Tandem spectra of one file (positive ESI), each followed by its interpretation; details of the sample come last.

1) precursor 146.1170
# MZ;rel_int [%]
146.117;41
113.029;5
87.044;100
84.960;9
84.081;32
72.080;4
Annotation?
Tentatively Acetylcholine, CC(=O)OCC[N+](C)(C)C (C7H16NO2, [M]+). Confidence 0.56. RT = 0.2 min.
Chance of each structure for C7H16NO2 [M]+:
- Acetylcholine, CC(=O)OCC[N+](C)(C)C: 0.56
- Deoxycarnitine, C[N+](C)(C)CCCC(=O)O: 0.09
- something else: 0.35
Peak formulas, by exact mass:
- 72.080 = C4H10N+ (C3H6O2 lost)
- 84.081 = C5H10N+ (C2H6O2 lost)
- 87.044 = C4H7O2+ (C3H9N lost)
- 146.117 = precursor

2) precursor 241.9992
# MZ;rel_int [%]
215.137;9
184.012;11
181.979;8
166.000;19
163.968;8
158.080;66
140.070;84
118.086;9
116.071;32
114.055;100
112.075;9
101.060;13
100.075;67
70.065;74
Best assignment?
Reads as inorganic or metal-containing ion. This scan alone may not settle the call. Confidence 0.78. RT = 0.2 min

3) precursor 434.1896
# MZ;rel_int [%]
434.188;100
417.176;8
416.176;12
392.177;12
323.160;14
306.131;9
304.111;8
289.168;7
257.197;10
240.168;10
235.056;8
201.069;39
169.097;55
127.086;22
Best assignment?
C17H32N5O4S2+; most likely C17H31N5O4S2 as [M+H]+. No structure assigned. Confidence 0.84. RT = 0.4 min.
Peak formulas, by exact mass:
- 127.086 = C6H11N2O+
- 169.097 = C8H13N2O2+
- 235.056 = C8H15N2O2S2+
- 257.197 = C12H25N4O2+
- 289.168 = C12H25N4O2S+
- 306.131 = C12H24N3O2S2+
- 392.177 = C15H30N5O3S2+ (C2H2O lost)
- 416.176 = C17H30N5O3S2+ (H2O lost)
- 434.188 = precursor

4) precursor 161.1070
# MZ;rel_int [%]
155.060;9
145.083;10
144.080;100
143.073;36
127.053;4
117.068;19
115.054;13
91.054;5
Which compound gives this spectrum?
[M+H]+ of C10H12N2, probably Tryptamine, NCCc1c[nH]c2ccccc12. Class: Indoles and derivatives. Confidence 0.83. RT = 1.2 min.
Chance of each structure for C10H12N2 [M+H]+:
- Tryptamine, NCCc1c[nH]c2ccccc12: 0.83
- something else: 0.17
Peak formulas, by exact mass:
- 91.054 = C7H7+ (C3H6N2 lost)
- 115.054 = C9H7+ (CH6N2 lost)
- 143.073 = C10H9N+•
- 144.080 = C10H10N+ (NH3 lost)

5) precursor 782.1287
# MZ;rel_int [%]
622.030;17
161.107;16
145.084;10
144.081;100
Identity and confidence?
Small ions: 161.107 C10H13N2+, 144.081 C10H10N+. RT = 1.2 min

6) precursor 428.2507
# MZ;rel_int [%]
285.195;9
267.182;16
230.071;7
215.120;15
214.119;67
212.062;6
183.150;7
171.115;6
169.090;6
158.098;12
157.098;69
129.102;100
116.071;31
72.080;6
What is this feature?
Tentatively CC(C)C(NC(=O)CN)C(=O)NCC(=O)NC(C(=O)N1CCCC1C(=O)O)C(C)C or a related isomer (C19H33N5O6, [M+H]+). Class: Polypeptides. Confidence 0.60. RT = 2.7 min.
Chance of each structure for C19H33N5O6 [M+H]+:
- CC(C)C(NC(=O)CN)C(=O)NCC(=O)NC(C(=O)N1CCCC1C(=O)O)C(C)C: 0.60
- something else: 0.40
Peak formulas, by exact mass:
- 72.080 = C4H10N+
- 116.071 = C5H10NO2+
- 129.102 = C6H13N2O+
- 157.098 = C7H13N2O2+
- 230.071 = C15H8N3+
- 285.195 = C18H25N2O+

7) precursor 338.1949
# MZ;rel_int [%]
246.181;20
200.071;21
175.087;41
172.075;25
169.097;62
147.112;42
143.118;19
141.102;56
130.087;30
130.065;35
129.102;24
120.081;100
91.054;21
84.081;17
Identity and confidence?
Tentative composition C16H29NNaO5+. Another ion of the same compound would help confirm this. Much of the strong signal is not assigned to this ion. RT = 2.7 min

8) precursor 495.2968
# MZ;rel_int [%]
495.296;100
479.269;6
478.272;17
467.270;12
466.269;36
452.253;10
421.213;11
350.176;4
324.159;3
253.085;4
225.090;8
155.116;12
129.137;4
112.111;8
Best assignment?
C28H39N4O4+; most likely C28H38N4O4 as [M+H]+. No structure assigned. Confidence 0.74. RT = 2.8 min.
Chance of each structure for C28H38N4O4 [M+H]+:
- O=C1CC2NCCCNCCCCN(CCCN1)C(=O)CCc1ccc(O)c(c1)Oc1ccc2cc1 (in silico): 0.17
- something else: 0.83
Peak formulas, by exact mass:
- 112.111 = C7H14N+
- 225.090 = C15H13O2+
- 253.085 = C16H13O3+
- 324.159 = C20H22NO3+
- 350.176 = C25H22N2+•
- 421.213 = C25H29N2O4+ (C3H10N2 lost)
- 452.253 = C26H34N3O4+ (C2H5N lost)
- 466.269 = C27H36N3O4+ (CH3N lost)
- 495.296 = precursor

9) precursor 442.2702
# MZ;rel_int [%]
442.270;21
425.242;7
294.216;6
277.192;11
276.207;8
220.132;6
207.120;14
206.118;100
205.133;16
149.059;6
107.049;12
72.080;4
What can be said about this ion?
C25H36N3O4+; most likely C25H35N3O4 as [M+H]+. No structure assigned. Confidence 0.87. RT = 3.1 min.
Chance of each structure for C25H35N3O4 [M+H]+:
- NCCCCN(CCCNC(=O)CCc1ccc(O)cc1)C(=O)CCc1ccc(O)cc1 (in silico): 0.11
- O=C(CCc1ccc(O)cc1)NCCCCNCCCNC(=O)CCc1ccc(O)cc1 (in silico): 0.05
- something else: 0.84
Peak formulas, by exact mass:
- 72.080 = C4H10N+
- 107.049 = C7H7O+
- 149.059 = C9H9O2+
- 205.133 = C12H17N2O+
- 206.118 = C12H16NO2+
- 220.132 = C13H18NO2+
- 276.207 = C16H26N3O+
- 294.216 = C16H28N3O2+
- 425.242 = C25H33N2O4+ (NH3 lost)
- 442.270 = precursor

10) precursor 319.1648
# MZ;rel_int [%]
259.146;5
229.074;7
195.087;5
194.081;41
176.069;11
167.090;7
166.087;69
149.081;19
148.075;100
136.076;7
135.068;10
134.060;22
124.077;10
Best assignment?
C17H23N2O4+; most likely C17H22N2O4 as [M+H]+. No structure assigned. Confidence 0.87. RT = 3.8 min.
Peak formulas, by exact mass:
- 134.060 = C8H8NO+
- 136.076 = C8H10NO+
- 148.075 = C9H10NO+
- 166.087 = C9H12NO2+
- 194.081 = C10H12NO3+

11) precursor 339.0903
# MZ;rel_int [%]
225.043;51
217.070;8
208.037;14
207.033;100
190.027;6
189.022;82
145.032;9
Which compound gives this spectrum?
Reads as siloxane background ion. Confidence 0.95. RT = 3.9 min

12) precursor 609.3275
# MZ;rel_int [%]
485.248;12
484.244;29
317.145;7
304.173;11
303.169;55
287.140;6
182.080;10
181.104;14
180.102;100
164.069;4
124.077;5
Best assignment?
C33H45N4O7+; most likely C33H44N4O7 as [M+H]+. No structure assigned. Class: Tetrapyrroles and derivatives. Confidence 0.86. RT = 4.5 min.
Chance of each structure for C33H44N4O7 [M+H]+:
- CCC1=C(C)C(Cc2[nH]c(Cc3[nH]c(CC4NC(=O)C(C)=C4CCO)c(C)c3CCC(=O)O)c(CCC(=O)O)c2C)NC1=O: 0.30
- CC=C1C(=O)NC(Cc2[nH]c(Cc3[nH]c(=CC4NC(=O)C(C)C4CC)c(=CO)c3CCC(=O)O)c(CCC(=O)O)c2C)C1C: 0.04
- CCC1C(=O)NC(Cc2[nH]c(Cc3[nH]c(C=C4NC(=O)C(C)C4CC)c(C)c3CCC(=O)O)c(CCC(=O)O)c2C)C1=CO: 0.04
- something else: 0.62
Peak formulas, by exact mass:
- 164.069 = C9H10NO2+
- 180.102 = C10H14NO2+
- 182.080 = C9H12NO3+
- 303.169 = C17H23N2O3+
- 317.145 = C12H21N4O6+
- 484.244 = C26H34N3O6+

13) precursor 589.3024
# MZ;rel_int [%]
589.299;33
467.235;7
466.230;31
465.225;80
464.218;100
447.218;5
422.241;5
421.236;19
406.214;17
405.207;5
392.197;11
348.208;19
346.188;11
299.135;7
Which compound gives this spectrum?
C33H41N4O6+; most likely C33H40N4O6 as [M+H]+. No structure assigned. Confidence 0.87. RT = 4.6 min.
Chance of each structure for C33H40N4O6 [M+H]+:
- CC=C1C(=CC2=NC(=Cc3[nH]c(CC4NC(=O)C(CC)=C4C)c(C)c3CCC(=O)O)C(CCC(=O)O)=C2C)NC(=O)C1C (in silico): 0.13
- something else: 0.87
Peak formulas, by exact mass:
- 346.188 = C19H26N2O4+•
- 405.207 = C26H29O4+
- 589.299 = precursor

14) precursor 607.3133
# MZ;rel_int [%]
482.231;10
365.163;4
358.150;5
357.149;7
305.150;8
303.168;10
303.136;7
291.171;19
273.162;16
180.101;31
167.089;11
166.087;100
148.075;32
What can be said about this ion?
C33H43N4O7+; most likely C33H42N4O7 as [M+H]+. No structure assigned. RT = 4.8 min

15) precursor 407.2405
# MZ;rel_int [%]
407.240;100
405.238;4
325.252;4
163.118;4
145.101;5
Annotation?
Tentative composition C21H36NaO6+. This scan alone may not settle the call. RT = 5.2 min

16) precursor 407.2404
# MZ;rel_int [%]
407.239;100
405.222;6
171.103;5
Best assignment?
Tentative composition C21H36NaO6+. This scan alone may not settle the call. RT = 5.2 min

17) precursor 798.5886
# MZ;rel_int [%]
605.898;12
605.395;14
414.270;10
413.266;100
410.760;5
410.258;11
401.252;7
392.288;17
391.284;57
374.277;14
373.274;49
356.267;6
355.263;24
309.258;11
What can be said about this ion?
Tentative composition C48H80NO8+. Another ion of the same compound would help confirm this. Confidence 0.89. RT = 5.7 min.
Peak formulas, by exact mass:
- 309.258 = C23H33+
- 355.263 = C24H35O2+
- 373.274 = C24H37O3+
- 391.284 = C24H39O4+
- 401.252 = C21H37O7+
- 410.258 = C30H34O+•
- 413.266 = C26H37O4+

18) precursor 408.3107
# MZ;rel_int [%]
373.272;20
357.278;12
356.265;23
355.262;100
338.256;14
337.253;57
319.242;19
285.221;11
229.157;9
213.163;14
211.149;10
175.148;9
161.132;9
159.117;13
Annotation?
Tentatively 7alpha-hydroxy-3-oxo-5beta-cholan-24-oate, CC(CCC(=O)O)C1CCC2C3C(O)CC4CC(=O)CCC4(C)C3CCC12C or a related isomer (C24H38O4, [M+NH4]+). Confidence 0.67. RT = 6.0 min.
Chance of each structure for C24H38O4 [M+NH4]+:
- 7alpha-hydroxy-3-oxo-5beta-cholan-24-oate, CC(CCC(=O)O)C1CCC2C3C(O)CC4CC(=O)CCC4(C)C3CCC12C: 0.41
- 12alpha-hydroxy-3-oxo-5beta-cholan-24-oate, CC(CCC(=O)O)C1CCC2C3CCC4CC(=O)CCC4(C)C3CC(O)C12C: 0.24
- 3beta-Hydroxy-11-oxo-5beta-cholan-24-oic Acid, CC(CCC(=O)O)C1CCC2C3CCC4CC(O)CCC4(C)C3C(=O)CC12C: 0.06
- CC(CCC(=O)O)C1CCC2C3CC(=O)C4CC(O)CCC4(C)C3CCC12C: 0.05
- something else: 0.24
Peak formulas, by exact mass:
- 159.117 = C12H15+
- 161.132 = C12H17+
- 175.148 = C13H19+
- 211.149 = C16H19+
- 213.163 = C16H21+
- 319.242 = C24H31+ (H11NO4 lost)
- 337.253 = C24H33O+ (H9NO3 lost)
- 355.262 = C24H35O2+ (2 H2O + NH3 lost)
- 373.272 = C24H37O3+ (H2O + NH3 lost)

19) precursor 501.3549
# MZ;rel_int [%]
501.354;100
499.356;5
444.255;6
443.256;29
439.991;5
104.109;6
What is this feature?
Composition C29H50NaO5+; not identified further. Another ion of the same compound would help confirm this. RT = 6.7 min

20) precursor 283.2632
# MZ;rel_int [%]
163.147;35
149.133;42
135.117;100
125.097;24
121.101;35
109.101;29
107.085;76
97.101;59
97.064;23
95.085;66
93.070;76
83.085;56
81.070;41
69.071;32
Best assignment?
C18H35O2+; most likely C18H34O2 as [M+H]+. No structure assigned. Confidence 0.86. RT = 7.1 min.
Peak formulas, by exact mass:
- 69.071 = C5H9+
- 81.070 = C6H9+
- 83.085 = C6H11+
- 93.070 = C7H9+
- 95.085 = C7H11+
- 97.064 = C6H9O+
- 97.101 = C7H13+
- 107.085 = C8H11+
- 109.101 = C8H13+
- 121.101 = C9H13+
- 125.097 = C8H13O+
- 135.117 = C10H15+
- 149.133 = C11H17+

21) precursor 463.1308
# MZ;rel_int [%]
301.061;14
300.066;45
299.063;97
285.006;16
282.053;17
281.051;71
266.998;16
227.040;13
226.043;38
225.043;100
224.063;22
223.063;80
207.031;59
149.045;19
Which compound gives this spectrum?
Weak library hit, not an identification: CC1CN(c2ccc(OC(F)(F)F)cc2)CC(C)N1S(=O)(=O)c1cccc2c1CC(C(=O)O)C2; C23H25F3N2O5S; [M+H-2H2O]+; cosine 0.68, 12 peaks. RT = 7.7 min

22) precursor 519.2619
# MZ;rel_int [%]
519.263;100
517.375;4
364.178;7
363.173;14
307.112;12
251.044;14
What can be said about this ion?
Tentative composition C32H36N2NaO3+. Another ion of the same compound would help confirm this. Confidence 0.82. RT = 8.3 min.
Peak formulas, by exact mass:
- 307.112 = C23H15O+
- 363.173 = C27H23O+
- 519.263 = precursor

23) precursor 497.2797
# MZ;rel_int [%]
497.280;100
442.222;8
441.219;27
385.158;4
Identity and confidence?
Tentative composition C28H43NaO4P+. Another ion of the same compound would help confirm this. RT = 8.3 min

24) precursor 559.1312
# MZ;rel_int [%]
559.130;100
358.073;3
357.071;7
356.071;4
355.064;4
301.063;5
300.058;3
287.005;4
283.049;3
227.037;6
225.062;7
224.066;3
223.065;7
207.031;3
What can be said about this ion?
Reads as siloxane background ion. This scan alone may not settle the call. Confidence 0.93. RT = 8.4 min

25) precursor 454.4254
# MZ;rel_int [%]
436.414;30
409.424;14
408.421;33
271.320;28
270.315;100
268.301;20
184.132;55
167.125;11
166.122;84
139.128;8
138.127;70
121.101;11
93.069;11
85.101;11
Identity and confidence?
Tentatively 10-(octadecylamino)-10-oxodecanoic acid, CCCCCCCCCCCCCCCCCCNC(=O)CCCCCCCCC(=O)O or a related isomer (C28H55NO3, [M+H]+). Class: Fatty Acyls. Confidence 0.69. RT = 9.2 min.
Chance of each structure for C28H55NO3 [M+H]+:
- 10-(octadecylamino)-10-oxodecanoic acid, CCCCCCCCCCCCCCCCCCNC(=O)CCCCCCCCC(=O)O: 0.69
- something else: 0.31
Peak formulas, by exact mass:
- 85.101 = C6H13+
- 93.069 = C7H9+
- 121.101 = C9H13+
- 138.127 = C9H16N+
- 166.122 = C10H16NO+
- 184.132 = C10H18NO2+
- 270.315 = C18H40N+
- 408.421 = C27H54NO+ (CH2O2 lost)
- 436.414 = C28H54NO2+ (H2O lost)

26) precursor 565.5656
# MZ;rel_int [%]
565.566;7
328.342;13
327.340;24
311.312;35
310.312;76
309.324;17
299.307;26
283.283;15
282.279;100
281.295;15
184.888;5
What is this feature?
Tentative composition C36H73N2O2+. This spectrum alone may not be enough to confirm it. RT = 9.6 min

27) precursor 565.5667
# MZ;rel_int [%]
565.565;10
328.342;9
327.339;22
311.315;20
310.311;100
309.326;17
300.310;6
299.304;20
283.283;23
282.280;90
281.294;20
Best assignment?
Likely N-[2-(hexadecanoylamino)ethyl]octadecanamide, CCCCCCCCCCCCCCCCCC(=O)NCCNC(=O)CCCCCCCCCCCCCCC or a close isomer (C36H72N2O2, [M+H]+). Class: Fatty Acyls. Confidence 0.73. RT = 9.7 min.
Chance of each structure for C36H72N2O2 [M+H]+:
- N-[2-(hexadecanoylamino)ethyl]octadecanamide, CCCCCCCCCCCCCCCCCC(=O)NCCNC(=O)CCCCCCCCCCCCCCC: 0.73
- something else: 0.27
Peak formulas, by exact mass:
- 281.294 = C18H37N2+
- 282.280 = C18H36NO+
- 299.304 = C18H39N2O+
- 309.326 = C20H41N2+
- 310.311 = C20H40NO+
- 565.565 = precursor

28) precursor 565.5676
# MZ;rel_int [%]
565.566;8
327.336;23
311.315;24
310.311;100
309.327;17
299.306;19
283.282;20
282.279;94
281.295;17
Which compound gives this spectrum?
Likely N-[2-(hexadecanoylamino)ethyl]octadecanamide, CCCCCCCCCCCCCCCCCC(=O)NCCNC(=O)CCCCCCCCCCCCCCC or a close isomer (C36H72N2O2, [M+H]+). Class: Fatty Acyls. Confidence 0.73. RT = 9.7 min.
Chance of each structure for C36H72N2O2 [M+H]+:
- N-[2-(hexadecanoylamino)ethyl]octadecanamide, CCCCCCCCCCCCCCCCCC(=O)NCCNC(=O)CCCCCCCCCCCCCCC: 0.73
- something else: 0.27
Peak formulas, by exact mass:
- 281.295 = C18H37N2+
- 282.279 = C18H36NO+
- 299.306 = C18H39N2O+
- 310.311 = C20H40NO+
- 327.336 = C20H43N2O+
- 565.566 = precursor

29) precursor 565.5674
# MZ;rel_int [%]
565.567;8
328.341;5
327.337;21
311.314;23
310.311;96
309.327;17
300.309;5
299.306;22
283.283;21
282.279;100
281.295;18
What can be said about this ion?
Likely N-[2-(hexadecanoylamino)ethyl]octadecanamide, CCCCCCCCCCCCCCCCCC(=O)NCCNC(=O)CCCCCCCCCCCCCCC or a close isomer (C36H72N2O2, [M+H]+). Confidence 0.73. RT = 9.8 min.
Chance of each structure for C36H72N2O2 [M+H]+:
- N-[2-(hexadecanoylamino)ethyl]octadecanamide, CCCCCCCCCCCCCCCCCC(=O)NCCNC(=O)CCCCCCCCCCCCCCC: 0.73
- something else: 0.27
Peak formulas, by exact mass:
- 281.295 = C18H37N2+
- 282.279 = C18H36NO+
- 299.306 = C18H39N2O+
- 309.327 = C20H41N2+
- 310.311 = C20H40NO+
- 327.337 = C20H43N2O+
- 565.567 = precursor

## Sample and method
Sample origin: Acinonyx jubatus
Acquired on: maXis
Preparation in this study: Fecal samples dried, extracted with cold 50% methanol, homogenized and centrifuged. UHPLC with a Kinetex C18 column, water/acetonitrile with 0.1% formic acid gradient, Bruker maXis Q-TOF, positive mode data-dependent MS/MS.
Method: C18 UHPLC, maXis Q-TOF, positive mode
Material: feces
Extract: 50% methanol
Treatment: diet transition phase 1
Study: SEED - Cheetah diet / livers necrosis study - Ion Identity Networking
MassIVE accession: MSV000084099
